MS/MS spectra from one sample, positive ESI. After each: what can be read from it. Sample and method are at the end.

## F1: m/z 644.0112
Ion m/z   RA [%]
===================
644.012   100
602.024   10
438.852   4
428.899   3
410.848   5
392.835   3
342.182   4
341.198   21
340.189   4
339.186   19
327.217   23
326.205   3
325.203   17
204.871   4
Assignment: Reads as inorganic or metal-containing ion. This scan alone may not settle the call. (p = 0.78). Retention time: 0.0 min.

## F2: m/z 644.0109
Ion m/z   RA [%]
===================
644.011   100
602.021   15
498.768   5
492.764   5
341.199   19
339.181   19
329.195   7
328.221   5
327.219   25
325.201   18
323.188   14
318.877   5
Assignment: Reads as inorganic or metal-containing ion. This scan alone may not settle the call. (p = 0.77). Retention time: 0.0 min.

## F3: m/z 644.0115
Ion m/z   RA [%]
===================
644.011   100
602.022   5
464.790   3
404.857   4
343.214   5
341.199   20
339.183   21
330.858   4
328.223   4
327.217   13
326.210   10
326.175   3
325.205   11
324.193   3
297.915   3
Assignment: Reads as inorganic or metal-containing ion. This scan alone may not settle the call. (p = 0.78). Retention time: 0.1 min.

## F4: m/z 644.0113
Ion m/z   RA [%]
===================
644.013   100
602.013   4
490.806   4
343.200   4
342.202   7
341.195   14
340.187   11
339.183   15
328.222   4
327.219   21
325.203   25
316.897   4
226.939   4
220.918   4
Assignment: Reads as inorganic or metal-containing ion. This scan alone may not settle the call. (p = 0.77). Retention time: 0.1 min.

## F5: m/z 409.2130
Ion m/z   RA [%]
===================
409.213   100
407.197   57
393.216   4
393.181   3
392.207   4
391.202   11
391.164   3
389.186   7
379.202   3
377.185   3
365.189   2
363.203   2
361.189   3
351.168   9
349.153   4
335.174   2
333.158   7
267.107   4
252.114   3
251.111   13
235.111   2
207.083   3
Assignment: Neutral losses: H2O to 391.202. Tentative formulas, best first: C24H29N2O4+, score 0.86. The first would be C24H28N2O4 as [M+H]+. Under C24H29N2O4+: fragments: 393.181 C23H25N2O4+, 391.202 C24H27N2O3+, 379.202 C23H27N2O3+, 377.185 C23H25N2O3+, 349.153 C21H21N2O3+, 235.111 C17H15O+. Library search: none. Retention time: 0.4 min.

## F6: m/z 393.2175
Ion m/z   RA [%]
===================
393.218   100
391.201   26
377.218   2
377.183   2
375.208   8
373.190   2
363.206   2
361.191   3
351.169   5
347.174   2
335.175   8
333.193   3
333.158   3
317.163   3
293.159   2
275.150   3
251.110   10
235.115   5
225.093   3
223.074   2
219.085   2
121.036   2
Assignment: Neutral losses: CH4O to 361.191, C3H6 to 351.169. Tentative formulas, best first: C16H33N4O5S+, score 0.13. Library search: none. Retention time: 0.4 min.

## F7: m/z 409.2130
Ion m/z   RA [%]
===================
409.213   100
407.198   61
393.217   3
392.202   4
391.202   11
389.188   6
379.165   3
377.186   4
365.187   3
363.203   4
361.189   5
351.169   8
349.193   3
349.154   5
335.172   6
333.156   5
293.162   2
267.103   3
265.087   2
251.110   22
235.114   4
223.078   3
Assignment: Ion formula probably C24H29N2O4+. Another ion of the same compound would help confirm this. Retention time: 0.4 min.

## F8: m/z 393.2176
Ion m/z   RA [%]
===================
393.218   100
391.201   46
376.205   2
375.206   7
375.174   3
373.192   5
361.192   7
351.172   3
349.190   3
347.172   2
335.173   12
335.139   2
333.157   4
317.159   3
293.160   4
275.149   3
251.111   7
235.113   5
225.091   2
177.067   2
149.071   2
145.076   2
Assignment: Neutral losses: H2O to 375.206. Tentative formulas, best first: C24H29N2O3+, score 0.77. The first would be C24H28N2O3 as [M+H]+. Under C24H29N2O3+: assigned ions: 375.206 C24H27N2O2+, 361.192 C23H25N2O2+, 349.190 C22H25N2O2+, 335.139 C20H19N2O3+, 225.091 C15H13O2+, 149.071 C8H9N2O+, 145.076 C9H9N2+. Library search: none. Retention time: 0.4 min.

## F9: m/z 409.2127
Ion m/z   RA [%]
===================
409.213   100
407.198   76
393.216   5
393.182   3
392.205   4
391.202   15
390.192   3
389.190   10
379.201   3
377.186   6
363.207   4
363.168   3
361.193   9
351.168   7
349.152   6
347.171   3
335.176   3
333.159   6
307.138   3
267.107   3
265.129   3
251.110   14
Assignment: Ion formula probably C24H29N2O4+. Another ion of the same compound would help confirm this. Retention time: 0.4 min.

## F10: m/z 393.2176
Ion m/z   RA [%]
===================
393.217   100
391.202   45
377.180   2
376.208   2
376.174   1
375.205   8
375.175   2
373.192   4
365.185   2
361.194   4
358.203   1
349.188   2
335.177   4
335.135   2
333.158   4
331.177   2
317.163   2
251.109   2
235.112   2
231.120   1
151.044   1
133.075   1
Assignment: Neutral losses: H2O to 375.205. Tentative formulas, best first: C24H29N2O3+, score 0.88. The first would be C24H28N2O3 as [M+H]+. Under C24H29N2O3+: assigned ions: 335.177 C21H23N2O2+, 235.112 C17H15O+. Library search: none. Retention time: 0.5 min.

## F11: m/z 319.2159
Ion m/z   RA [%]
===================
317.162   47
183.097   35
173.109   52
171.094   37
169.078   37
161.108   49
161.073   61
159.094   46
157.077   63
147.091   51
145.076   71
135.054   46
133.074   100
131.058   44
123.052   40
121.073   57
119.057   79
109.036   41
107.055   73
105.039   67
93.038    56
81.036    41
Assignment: Fragments with one fitting formula: 161.108 C10H13N2+, 157.077 C10H9N2+, 147.091 C9H11N2+, 145.076 C9H9N2+. Formula: undetermined. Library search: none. Retention time: 0.5 min.

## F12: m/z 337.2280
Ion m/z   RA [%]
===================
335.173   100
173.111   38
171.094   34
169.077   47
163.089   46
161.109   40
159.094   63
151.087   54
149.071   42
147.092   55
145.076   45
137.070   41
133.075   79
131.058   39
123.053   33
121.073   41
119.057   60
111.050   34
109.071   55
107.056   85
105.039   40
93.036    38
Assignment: Fragments with one fitting formula: 151.087 C8H11N2O+, 147.092 C9H11N2+, 145.076 C9H9N2+. Formula: undetermined. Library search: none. Retention time: 0.5 min.

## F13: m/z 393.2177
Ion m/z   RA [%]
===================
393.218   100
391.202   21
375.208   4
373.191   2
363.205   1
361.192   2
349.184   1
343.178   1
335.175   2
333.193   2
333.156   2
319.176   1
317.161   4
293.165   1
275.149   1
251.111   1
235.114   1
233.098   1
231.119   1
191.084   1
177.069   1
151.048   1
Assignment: Tentative formulas, best first: C24H29N2O3+, score 0.85. The first would be C24H28N2O3 as [M+H]+. Under C24H29N2O3+: peaks explained: 375.208 C24H27N2O2+, 361.192 C23H25N2O2+, 335.175 C21H23N2O2+, 293.165 C19H21N2O+, 177.069 C14H9+. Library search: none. Retention time: 0.5 min.

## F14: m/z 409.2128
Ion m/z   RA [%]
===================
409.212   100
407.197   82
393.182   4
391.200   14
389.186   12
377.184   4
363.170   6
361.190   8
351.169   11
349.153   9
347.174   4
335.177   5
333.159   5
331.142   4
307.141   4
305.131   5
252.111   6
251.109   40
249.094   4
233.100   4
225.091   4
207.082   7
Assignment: Ion formula probably C24H29N2O4+. Another ion of the same compound would help confirm this. Retention time: 0.5 min.

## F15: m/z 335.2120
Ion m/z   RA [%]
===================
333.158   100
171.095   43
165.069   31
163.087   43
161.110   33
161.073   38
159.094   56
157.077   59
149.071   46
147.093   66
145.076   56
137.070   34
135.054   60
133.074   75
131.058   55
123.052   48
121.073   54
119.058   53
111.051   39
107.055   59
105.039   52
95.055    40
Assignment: Fragments with one fitting formula: 145.076 C9H9N2+. Formula: undetermined. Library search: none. Retention time: 0.5 min.

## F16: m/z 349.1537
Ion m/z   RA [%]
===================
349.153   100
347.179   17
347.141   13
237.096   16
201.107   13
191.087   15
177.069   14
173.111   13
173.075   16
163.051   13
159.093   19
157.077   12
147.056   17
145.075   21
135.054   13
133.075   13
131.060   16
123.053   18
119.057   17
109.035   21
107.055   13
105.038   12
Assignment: Ion formula C21H21N2O3+; adduct and structure open. Possibly formed in the source. Retention time: 0.5 min.

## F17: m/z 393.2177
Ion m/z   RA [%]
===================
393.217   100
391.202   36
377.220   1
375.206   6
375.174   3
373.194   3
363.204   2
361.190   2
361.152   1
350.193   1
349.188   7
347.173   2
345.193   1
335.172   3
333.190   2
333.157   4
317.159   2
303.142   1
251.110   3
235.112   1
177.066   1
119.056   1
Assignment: Neutral losses: H2O to 375.206. Tentative formulas, best first: C24H29N2O3+, score 0.89. The first would be C24H28N2O3 as [M+H]+. Under C24H29N2O3+: fragments: 375.206 C24H27N2O2+, 361.190 C23H25N2O2+. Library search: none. Retention time: 0.5 min.

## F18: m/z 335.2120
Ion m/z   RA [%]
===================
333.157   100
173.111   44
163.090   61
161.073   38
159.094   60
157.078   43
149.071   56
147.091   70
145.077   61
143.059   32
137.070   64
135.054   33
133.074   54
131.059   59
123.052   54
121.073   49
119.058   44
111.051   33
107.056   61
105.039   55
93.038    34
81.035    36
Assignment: Fragments with one fitting formula: 147.091 C9H11N2+, 145.077 C9H9N2+. Formula: undetermined. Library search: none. Retention time: 0.5 min.

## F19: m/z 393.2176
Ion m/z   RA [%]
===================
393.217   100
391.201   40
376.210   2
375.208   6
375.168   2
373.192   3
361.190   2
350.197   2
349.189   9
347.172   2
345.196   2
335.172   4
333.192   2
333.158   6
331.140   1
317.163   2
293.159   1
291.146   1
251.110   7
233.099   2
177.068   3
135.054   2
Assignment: Tentative formulas, best first: C16H33N4O5S+, score 0.23. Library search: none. Retention time: 0.6 min.

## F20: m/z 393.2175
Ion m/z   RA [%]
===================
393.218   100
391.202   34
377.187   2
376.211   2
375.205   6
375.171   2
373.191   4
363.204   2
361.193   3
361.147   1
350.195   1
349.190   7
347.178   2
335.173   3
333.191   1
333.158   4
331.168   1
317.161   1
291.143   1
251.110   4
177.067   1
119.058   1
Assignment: Neutral losses: H2O to 375.205. Tentative formulas, best first: C16H33N4O5S+, score 0.28. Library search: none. Retention time: 0.6 min.

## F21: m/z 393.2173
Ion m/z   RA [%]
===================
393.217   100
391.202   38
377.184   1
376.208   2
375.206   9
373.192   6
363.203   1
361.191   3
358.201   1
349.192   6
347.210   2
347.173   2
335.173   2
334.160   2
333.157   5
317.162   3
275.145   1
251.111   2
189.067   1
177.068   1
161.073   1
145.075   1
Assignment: Neutral losses: H2O to 375.206. Tentative formulas, best first: C24H29N2O3+, score 0.75; C16H33N4O5S+, score 0.09. The first would be C24H28N2O3 as [M+H]+. Under C24H29N2O3+: peaks explained: 375.206 C24H27N2O2+, 361.191 C23H25N2O2+, 349.192 C22H25N2O2+. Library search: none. Retention time: 0.6 min.

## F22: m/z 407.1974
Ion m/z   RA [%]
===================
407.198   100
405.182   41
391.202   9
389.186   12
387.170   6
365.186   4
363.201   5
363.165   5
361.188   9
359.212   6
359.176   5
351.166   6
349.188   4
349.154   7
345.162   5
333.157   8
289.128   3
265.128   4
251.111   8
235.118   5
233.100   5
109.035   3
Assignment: Neutral losses: H2O to 389.186. Tentative formulas, best first: C22H29F2N2OS+, score 0.71. The first would be C22H28F2N2OS as [M+H]+. Under C22H29F2N2OS+: fragments: 389.186 C22H27F2N2S+, 365.186 C20H27F2N2S+, 349.154 C19H23F2N2S+, 233.100 C14H17OS+. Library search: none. Retention time: 0.6 min.

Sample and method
MS platform: maXis
Study design: Crude extracts of Sarcophyton soft corals collected around Palau were profiled by LC-MS/MS to explore cembranoid diterpene chemistry. Samples cover two species and genetic clades from several reef sites, alongside reference cembranoid standards and blanks.
Method: C18 reverse phase, ESI positive, maXis
Extract: dichloromethane-methanol (1:1)
Run type: standard
Material: cembrane diterpene reference compounds
Project: Sarcophyton coral samples from Palau
